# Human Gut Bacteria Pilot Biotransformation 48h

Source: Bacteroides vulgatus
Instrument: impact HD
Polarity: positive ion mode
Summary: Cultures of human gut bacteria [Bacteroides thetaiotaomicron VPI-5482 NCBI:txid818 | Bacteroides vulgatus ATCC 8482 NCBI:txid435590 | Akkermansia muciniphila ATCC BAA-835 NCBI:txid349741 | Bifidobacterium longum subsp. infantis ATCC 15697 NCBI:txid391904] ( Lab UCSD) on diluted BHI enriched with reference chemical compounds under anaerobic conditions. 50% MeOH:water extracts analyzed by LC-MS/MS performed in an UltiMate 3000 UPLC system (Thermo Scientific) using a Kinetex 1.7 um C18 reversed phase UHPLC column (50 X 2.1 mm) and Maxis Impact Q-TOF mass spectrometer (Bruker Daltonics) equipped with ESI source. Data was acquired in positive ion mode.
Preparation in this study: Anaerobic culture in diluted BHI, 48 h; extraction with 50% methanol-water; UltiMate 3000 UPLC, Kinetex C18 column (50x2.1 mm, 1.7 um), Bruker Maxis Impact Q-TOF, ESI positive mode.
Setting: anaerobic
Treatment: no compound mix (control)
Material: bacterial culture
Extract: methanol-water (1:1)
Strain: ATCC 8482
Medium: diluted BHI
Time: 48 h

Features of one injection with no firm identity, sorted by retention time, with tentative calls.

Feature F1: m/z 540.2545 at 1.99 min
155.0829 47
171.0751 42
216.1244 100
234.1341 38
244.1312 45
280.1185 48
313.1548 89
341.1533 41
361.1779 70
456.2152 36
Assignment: C25H38N3O10+; most likely C25H37N3O10 as [M+H]+. No structure assigned. (p = 0.86).
Possible structures for C25H37N3O10 [M+H]+ (probability): CC(C)C(NCC(=O)C(O)C(O)C(O)CO)C(=O)NC(Cc1ccc(O)cc1)C(=O)N1CCCC1C(=O)O (in silico) 0.17; CC(C)C(NC(=O)C(Cc1ccc(O)cc1)NCC(=O)C(O)C(O)C(O)CO)C(=O)N1CCCC1C(=O)O (in silico) 0.04; none of these 0.79

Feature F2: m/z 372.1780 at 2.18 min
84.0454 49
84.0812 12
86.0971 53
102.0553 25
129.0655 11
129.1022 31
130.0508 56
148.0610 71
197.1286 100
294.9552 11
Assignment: C16H26N3O7+; most likely C16H25N3O7 as [M+H]+. No structure assigned. (p = 0.90).
Possible structures (probability): CC(C)CC(NC(=O)C1CCC(=O)N1)C(=O)NC(CCC(=O)O)C(=O)O as [M+H]+ (in silico) 0.15; Glu-Leu-Glu, CC(C)CC(NC(=O)C(N)CCC(=O)O)C(=O)NC(CCC(=O)O)C(=O)O as [M+H-H2O]+ 0.10; none of these 0.75

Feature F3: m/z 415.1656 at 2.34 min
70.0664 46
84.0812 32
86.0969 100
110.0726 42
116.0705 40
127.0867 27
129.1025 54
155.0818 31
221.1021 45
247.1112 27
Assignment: Low-mass fragments fit 116.0705 C5H10NO2+, 86.0969 C5H12N+, 84.0812 C5H10N+. Commonly read as 86.0969 (leucine or isoleucine immonium), 84.0812 (lysine or pipecolate immonium), though other structures fit.

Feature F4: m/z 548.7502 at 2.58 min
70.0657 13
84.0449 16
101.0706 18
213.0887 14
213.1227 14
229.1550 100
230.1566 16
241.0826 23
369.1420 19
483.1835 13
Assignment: Low-mass fragments fit 101.0706 C4H9N2O+, 84.0449 C4H6NO+, 70.0657 C4H8N+. Commonly read as 84.0449 (glutamate or glutamine fragment), though other structures fit.

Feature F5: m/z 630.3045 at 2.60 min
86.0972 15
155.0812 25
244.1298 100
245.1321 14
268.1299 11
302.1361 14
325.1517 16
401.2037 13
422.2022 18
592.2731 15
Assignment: Low-mass fragments fit 86.0972 C5H12N+.

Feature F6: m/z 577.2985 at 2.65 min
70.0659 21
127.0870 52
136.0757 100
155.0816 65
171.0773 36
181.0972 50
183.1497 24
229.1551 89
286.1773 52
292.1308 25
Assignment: C27H41N6O8+; most likely C27H40N6O8 as [M+H]+. No structure assigned. Class: Polypeptides. A better scan would help confirm this. (p = 0.89)

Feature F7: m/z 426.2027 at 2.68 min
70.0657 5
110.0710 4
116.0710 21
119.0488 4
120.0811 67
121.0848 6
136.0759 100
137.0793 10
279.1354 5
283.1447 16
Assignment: Fragments: 136.0759 C8H10NO+, 120.0811 C8H10N+, 116.0710 C5H10NO2+. [M+H]+ of C23H27N3O5; probably Phe-Tyr-Pro, NC(Cc1ccccc1)C(=O)NC(Cc1ccc(O)cc1)C(=O)N1CCCC1C(=O)O or a near isomer. (p = 0.74).
Possible structures for C23H27N3O5 [M+H]+ (probability): Phe-Tyr-Pro, NC(Cc1ccccc1)C(=O)NC(Cc1ccc(O)cc1)C(=O)N1CCCC1C(=O)O 0.74; Tyr-Phe-Pro, NC(Cc1ccc(O)cc1)C(=O)NC(Cc1ccccc1)C(=O)N1CCCC1C(=O)O 0.03; none of these 0.23

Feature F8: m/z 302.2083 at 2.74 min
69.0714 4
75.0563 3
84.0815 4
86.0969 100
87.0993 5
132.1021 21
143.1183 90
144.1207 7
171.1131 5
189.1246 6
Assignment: [M+H]+ of C14H27N3O4; a weak lead is Gly-Leu-Ile, CCC(C)C(NC(=O)C(CC(C)C)NC(=O)CN)C(=O)O or something close to it. (p = 0.50).
Possible structures for C14H27N3O4 [M+H]+ (probability): Gly-Ile-Ile, CCC(C)C(NC(=O)C(NC(=O)CN)C(C)CC)C(=O)O 0.17; Gly-Leu-Ile, CCC(C)C(NC(=O)C(CC(C)C)NC(=O)CN)C(=O)O 0.05; Gly-Ile-Leu, CCC(C)C(NC(=O)CN)C(=O)NC(CC(C)C)C(=O)O 0.04; none of these 0.74

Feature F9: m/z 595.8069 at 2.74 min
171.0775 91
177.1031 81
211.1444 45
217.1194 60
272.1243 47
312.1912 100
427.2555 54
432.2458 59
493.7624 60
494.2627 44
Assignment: No annotation.

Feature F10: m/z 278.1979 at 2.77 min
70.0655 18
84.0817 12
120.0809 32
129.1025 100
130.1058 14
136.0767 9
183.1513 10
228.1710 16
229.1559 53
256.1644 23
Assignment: Low-mass fragments fit 84.0817 C5H10N+, 70.0655 C4H8N+. Commonly read as 70.0655 (proline immonium), though other structures fit.

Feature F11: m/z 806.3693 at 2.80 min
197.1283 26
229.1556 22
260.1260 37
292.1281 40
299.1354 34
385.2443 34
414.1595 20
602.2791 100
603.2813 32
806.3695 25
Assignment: No annotation.

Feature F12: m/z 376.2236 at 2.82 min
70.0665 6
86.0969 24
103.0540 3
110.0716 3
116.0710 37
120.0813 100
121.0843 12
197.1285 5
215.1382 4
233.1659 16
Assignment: Assigned ions: 233.1659 C14H21N2O+, 120.0813 C8H10N+, 116.0710 C5H10NO2+, 86.0969 C5H12N+. [M+H]+ of C20H29N3O4; a weak lead is Leu-Phe-Pro, CC(C)CC(N)C(=O)NC(Cc1ccccc1)C(=O)N1CCCC1C(=O)O or something close to it. (p = 0.52).
Possible structures for C20H29N3O4 [M+H]+ (probability): Leu-Phe-Pro, CC(C)CC(N)C(=O)NC(Cc1ccccc1)C(=O)N1CCCC1C(=O)O 0.25; Ile-Phe-Pro, CCC(C)C(N)C(=O)NC(Cc1ccccc1)C(=O)N1CCCC1C(=O)O 0.09; Phe-Leu-Pro, CC(C)CC(NC(=O)C(N)Cc1ccccc1)C(=O)N1CCCC1C(=O)O 0.04; Phe-Ile-Pro, CCC(C)C(NC(=O)C(N)Cc1ccccc1)C(=O)N1CCCC1C(=O)O 0.04; none of these 0.58

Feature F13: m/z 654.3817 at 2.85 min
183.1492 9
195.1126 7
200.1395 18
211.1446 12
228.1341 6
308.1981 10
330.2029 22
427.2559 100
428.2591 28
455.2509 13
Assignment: [M+H]+ of C30H51N7O9; a weak lead is CCC(C)C(NC(=O)C(N)CC(N)=O)C(=O)N1CCCC1C(=O)N1CCCC1C(=O)NC(CC(C)C)C(=O)NC(C(=O)O)C(C)O or something close to it. (p = 0.52).
Possible structures for C30H51N7O9 [M+H]+ (probability): CCC(C)C(NC(=O)C(N)CC(N)=O)C(=O)N1CCCC1C(=O)N1CCCC1C(=O)NC(CC(C)C)C(=O)NC(C(=O)O)C(C)O 0.37; CC(C)CC(NC(=O)C1CCCN1C(=O)C1CCCN1C(=O)C(CC(C)C)NC(=O)C(N)CC(N)=O)C(=O)NC(C(=O)O)C(C)O 0.06; none of these 0.57

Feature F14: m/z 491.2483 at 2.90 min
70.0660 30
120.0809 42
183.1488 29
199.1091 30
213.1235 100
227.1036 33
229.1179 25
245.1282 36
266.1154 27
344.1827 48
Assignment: Low-mass fragments fit 120.0809 C8H10N+, 70.0660 C4H8N+. Commonly read as 120.0809 (phenylalanine immonium), 70.0660 (proline immonium), though other structures fit.

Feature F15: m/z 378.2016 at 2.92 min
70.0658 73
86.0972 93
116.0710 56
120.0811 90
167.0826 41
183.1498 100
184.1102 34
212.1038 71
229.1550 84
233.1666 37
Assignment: Low-mass fragments fit 120.0811 C8H10N+, 86.0972 C5H12N+, 70.0658 C4H8N+. Commonly read as 120.0811 (phenylalanine immonium), 86.0972 (leucine or isoleucine immonium), 70.0658 (proline immonium), though other structures fit.
